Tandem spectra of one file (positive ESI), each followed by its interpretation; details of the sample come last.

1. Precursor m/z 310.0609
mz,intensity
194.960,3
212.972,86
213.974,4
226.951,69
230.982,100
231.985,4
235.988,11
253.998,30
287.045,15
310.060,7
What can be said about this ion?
Reads as inorganic or metal-containing ion. Confidence 0.80. Retention 5.3 min.

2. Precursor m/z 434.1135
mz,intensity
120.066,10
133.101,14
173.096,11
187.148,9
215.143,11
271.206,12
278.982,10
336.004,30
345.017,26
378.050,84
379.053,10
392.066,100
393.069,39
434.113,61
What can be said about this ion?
Neutral losses: C3H6 to 392.066, C4H8 to 378.050. Small ions: 133.101 C10H13+, 120.066 C4H10NO3+. Retention 5.3 min.

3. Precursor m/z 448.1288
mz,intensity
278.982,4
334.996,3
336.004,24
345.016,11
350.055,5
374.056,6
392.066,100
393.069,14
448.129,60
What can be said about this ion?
Reads as metal adduct ion. Confidence 0.50. Retention 5.4 min.

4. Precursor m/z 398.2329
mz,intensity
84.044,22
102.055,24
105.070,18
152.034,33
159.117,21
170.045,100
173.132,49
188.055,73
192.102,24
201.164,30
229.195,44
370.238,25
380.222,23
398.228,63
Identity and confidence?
Neutral losses: H2O to 380.222, CO to 370.238. Small ions: 173.132 C13H17+, 170.045 C7H8NO4+, 159.117 C12H15+, 105.070 C8H9+, 102.055 C4H8NO2+, 84.044 C4H6NO+. Possible markers: 84.044 (glutamate or glutamine fragment). Retention 5.4 min.

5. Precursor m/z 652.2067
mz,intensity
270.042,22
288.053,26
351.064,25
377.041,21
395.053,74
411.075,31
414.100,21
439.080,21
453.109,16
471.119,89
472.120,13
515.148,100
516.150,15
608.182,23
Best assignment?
No confident match or formula. Retention 5.5 min.

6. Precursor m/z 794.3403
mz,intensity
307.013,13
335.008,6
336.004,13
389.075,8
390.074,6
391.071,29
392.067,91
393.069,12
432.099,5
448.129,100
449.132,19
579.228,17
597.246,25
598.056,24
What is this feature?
Tentative composition C42H52NO14+. This ion alone may not settle the call. Retention 5.5 min.

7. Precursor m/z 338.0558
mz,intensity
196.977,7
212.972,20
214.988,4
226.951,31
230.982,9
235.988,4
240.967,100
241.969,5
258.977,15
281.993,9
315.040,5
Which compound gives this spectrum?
Reads as inorganic or metal-containing ion. Confidence 0.80. Retention 5.5 min.

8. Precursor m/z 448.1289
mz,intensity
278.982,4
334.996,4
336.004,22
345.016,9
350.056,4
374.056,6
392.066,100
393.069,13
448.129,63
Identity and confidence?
Reads as metal adduct ion. Confidence 0.50. Retention 5.6 min.

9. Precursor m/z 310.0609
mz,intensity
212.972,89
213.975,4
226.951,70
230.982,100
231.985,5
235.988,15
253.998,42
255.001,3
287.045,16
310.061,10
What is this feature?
Reads as inorganic or metal-containing ion. Confidence 0.80. Retention 5.6 min.

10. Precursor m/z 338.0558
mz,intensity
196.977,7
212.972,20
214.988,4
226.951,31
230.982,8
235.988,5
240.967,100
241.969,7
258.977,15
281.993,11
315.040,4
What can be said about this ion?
Reads as inorganic or metal-containing ion. Confidence 0.80. Retention 5.7 min.

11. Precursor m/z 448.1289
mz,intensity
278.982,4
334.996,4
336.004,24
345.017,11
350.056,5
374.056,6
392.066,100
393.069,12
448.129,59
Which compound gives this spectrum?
Reads as metal adduct ion. Confidence 0.50. Retention 5.7 min.

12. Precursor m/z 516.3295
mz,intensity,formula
220.094,100,C10H15NNaO3+
221.098,6,
319.224,71,C18H32NaO3+ (C10H15NO3 lost)
320.227,8,
420.098,10,
476.161,9,
516.330,45,precursor
Best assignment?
Ion C28H47NNaO6+, likely [M+Na]+ of C28H47NO6; structure open. Confidence 0.81. Retention 5.8 min.

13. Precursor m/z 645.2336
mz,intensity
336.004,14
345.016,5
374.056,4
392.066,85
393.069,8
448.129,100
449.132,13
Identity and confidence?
Tentative composition C33H39O13+. What was isolated is the M+2 isotope of that ion. Retention 5.8 min.

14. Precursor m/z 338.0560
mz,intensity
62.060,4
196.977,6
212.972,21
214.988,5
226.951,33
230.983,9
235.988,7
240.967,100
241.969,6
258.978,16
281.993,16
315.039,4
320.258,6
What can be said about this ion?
Reads as inorganic or metal-containing ion. Confidence 0.80. Retention 5.9 min.

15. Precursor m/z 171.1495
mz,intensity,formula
55.055,3,C4H7+ (C5H12N2O lost)
57.070,5,C4H9+ (C5H10N2O lost)
69.034,7,C4H5O+ (C5H14N2 lost)
72.044,30,C3H6NO+ (C6H13N lost)
83.085,10,C6H11+ (C3H8N2O lost)
84.044,5,C4H6NO+ (C5H13N lost)
89.071,60,C3H9N2O+ (C6H10 lost)
102.019,4,
109.101,4,C8H13+ (CH6N2O lost)
130.050,9,
130.966,6,
148.977,18,
153.091,7,
171.149,100,precursor
Which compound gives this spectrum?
Tentatively 3-Cyclohexyl-1,1-dimethylurea, CN(C)C(=O)NC1CCCCC1 (C9H18N2O, [M+H]+). Confidence 0.52. Retention 6.0 min.
Candidates for C9H18N2O [M+H]+, with the chance of each: 3-Cyclohexyl-1,1-dimethylurea, CN(C)C(=O)NC1CCCCC1, p=52%; other, p=48%

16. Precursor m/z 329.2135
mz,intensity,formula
62.990,29,
67.054,32,C5H7+
74.060,100,
81.070,51,C6H9+
83.086,25,C6H11+
93.070,24,C7H9+
95.086,38,C7H11+
109.101,100,C8H13+
115.058,41,
119.086,21,C9H11+
133.068,85,
293.191,26,
311.202,54,
329.211,71,precursor
Which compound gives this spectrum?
Tentative composition C21H29O3+. Confidence 0.74. Retention 6.1 min.

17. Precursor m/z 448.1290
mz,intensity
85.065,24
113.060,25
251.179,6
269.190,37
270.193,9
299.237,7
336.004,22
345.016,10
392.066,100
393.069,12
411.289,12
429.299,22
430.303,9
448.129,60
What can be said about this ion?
Neutral losses: C4H8 to 392.066. Small ions: 113.060 C6H9O2+, 85.065 C5H9O+. Ranked ion formulas (unconfirmed): C18H28NO8P2+ (62% of fragment height). Retention 6.1 min.

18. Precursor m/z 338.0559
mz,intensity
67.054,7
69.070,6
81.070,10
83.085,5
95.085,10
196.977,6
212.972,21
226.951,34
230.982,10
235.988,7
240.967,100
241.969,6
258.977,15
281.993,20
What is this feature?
Reads as inorganic or metal-containing ion. Confidence 0.80. Retention 6.1 min.

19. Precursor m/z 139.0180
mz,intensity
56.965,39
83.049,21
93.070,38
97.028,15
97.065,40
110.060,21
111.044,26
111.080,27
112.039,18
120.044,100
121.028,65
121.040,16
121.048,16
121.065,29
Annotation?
Likely calcium adduct ion: CaC4H7N2O+. A better scan would help confirm this. Confidence 0.77. Retention 6.1 min.

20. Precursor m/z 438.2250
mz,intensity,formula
69.070,10,C5H9+
71.086,5,C5H11+
81.070,5,C6H9+
107.086,4,C8H11+
109.101,3,C8H13+
121.101,4,C9H13+
123.117,4,C9H15+
173.096,4,C12H13O+
210.038,5,C7H9NNaO5+
219.101,4,C13H15O3+
241.122,4,C16H17O2+ (C8H16NNaO3 lost)
394.198,5,C22H29NNaO4+ (C2H4O lost)
421.274,4,
438.226,100,precursor
Best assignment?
Ion C24H33NNaO5+, likely [M+Na]+ of C24H33NO5; structure open. A better scan would help confirm this. Confidence 0.89. Retention 6.2 min.

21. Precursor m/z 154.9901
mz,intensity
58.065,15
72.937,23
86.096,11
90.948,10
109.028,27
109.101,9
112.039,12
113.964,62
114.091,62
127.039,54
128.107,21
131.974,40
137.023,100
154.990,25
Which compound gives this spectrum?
Likely iron adduct ion: FeC4H7N2O+. A better scan would help confirm this. Confidence 0.91. Retention 6.2 min.

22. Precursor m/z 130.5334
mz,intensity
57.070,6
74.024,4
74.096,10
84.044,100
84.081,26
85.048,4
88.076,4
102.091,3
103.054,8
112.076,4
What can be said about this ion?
No annotation. Retention 6.2 min.

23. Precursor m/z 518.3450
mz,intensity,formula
220.094,100,C10H15NNaO3+
221.098,5,
321.240,62,C18H34NaO3+ (C10H15NO3 lost)
322.243,6,
518.345,41,precursor
Which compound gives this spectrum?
Tentative composition C28H49NNaO6+. Confidence 0.63. Retention 6.3 min.

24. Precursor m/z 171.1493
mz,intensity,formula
57.070,12,C4H9+ (C5H10N2O lost)
69.070,3,C5H9+ (C4H10N2O lost)
72.044,29,C3H6NO+ (C6H13N lost)
81.070,3,C6H9+ (C3H10N2O lost)
83.086,9,C6H11+ (C3H8N2O lost)
84.044,5,C4H6NO+ (C5H13N lost)
89.071,57,C3H9N2O+ (C6H10 lost)
102.019,4,
109.101,3,C8H13+ (CH6N2O lost)
130.050,8,
130.967,4,
148.977,12,
153.091,7,
171.149,100,precursor
Best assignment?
Ion C9H19N2O+, likely [M+H]+ of C9H18N2O; structure open. A better scan would help confirm this. Confidence 0.84. Retention 6.3 min.
Candidates for C9H18N2O [M+H]+, with the chance of each: 3-Cyclohexyl-1,1-dimethylurea, CN(C)C(=O)NC1CCCCC1, p=14%; other, p=86%

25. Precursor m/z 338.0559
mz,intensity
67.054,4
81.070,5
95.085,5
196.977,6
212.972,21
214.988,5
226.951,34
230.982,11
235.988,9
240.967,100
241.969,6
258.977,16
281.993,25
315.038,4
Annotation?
Reads as inorganic or metal-containing ion. Confidence 0.80. Retention 6.3 min.

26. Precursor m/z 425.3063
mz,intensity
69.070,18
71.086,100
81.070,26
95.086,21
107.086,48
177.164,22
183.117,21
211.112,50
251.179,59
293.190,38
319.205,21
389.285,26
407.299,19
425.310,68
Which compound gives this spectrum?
Neutral losses: 2 H2O to 389.285. Ranked ion formulas (unconfirmed): C28H41O3+ (87% of fragment height). Under C28H41O3+: peaks explained: 389.285 C28H37O+, 293.190 C21H25O+, 251.179 C19H23+, 211.112 C15H15O+, 183.117 C14H15+, 177.164 C13H21+, 107.086 C8H11+, 95.086 C7H11+, 81.070 C6H9+, 71.086 C5H11+, 69.070 C5H9+. Retention 6.4 min.

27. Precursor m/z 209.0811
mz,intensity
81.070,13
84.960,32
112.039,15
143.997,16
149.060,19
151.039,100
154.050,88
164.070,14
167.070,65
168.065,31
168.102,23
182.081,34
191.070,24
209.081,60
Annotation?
Ion C11H13O4+, likely [M+H]+ of C11H12O4; structure open. Retention 6.4 min.

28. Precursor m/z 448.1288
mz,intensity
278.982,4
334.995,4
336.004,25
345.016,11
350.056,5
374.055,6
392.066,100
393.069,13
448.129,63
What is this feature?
Reads as metal adduct ion. Confidence 0.50. Retention 6.4 min.

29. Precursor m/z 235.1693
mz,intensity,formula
57.070,12,C4H9+ (piece *C(C)(C)C)
123.044,1,C7H7O2+ (C8H16 lost)
179.107,18,C11H15O2+ (piece *c1cc(C=O)cc(C(C)(C)C)c1O)
180.110,1,
191.070,1,
217.086,1,
235.169,100,precursor
Identity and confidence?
Likely 3,5-Ditert-butyl-4-hydroxybenzaldehyde, CC(C)(C)c1cc(C=O)cc(C(C)(C)C)c1O (C15H22O2, [M+H]+). Confidence 0.88. Retention 6.5 min.
Candidates for C15H22O2 [M+H]+, with the chance of each: 3,5-Ditert-butyl-4-hydroxybenzaldehyde, CC(C)(C)c1cc(C=O)cc(C(C)(C)C)c1O, p=88%; 3,5-Di-tert-butylsalicylaldehyde, CC(C)(C)c1cc(C=O)c(O)c(C(C)(C)C)c1, p=6%; other, p=6%

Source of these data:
Organism: Alternaria
Acquired on: Q Exactive
Preparation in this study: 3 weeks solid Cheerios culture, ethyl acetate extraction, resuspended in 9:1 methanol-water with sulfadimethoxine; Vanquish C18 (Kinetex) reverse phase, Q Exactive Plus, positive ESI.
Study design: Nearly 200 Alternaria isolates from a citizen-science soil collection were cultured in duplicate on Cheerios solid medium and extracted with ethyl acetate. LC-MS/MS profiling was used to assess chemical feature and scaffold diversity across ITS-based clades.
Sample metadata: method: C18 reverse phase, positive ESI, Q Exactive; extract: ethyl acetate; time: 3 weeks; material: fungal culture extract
Study: Chemical and Genetic Fungal Diversity
Tags: LCMS, ALTERNARIA
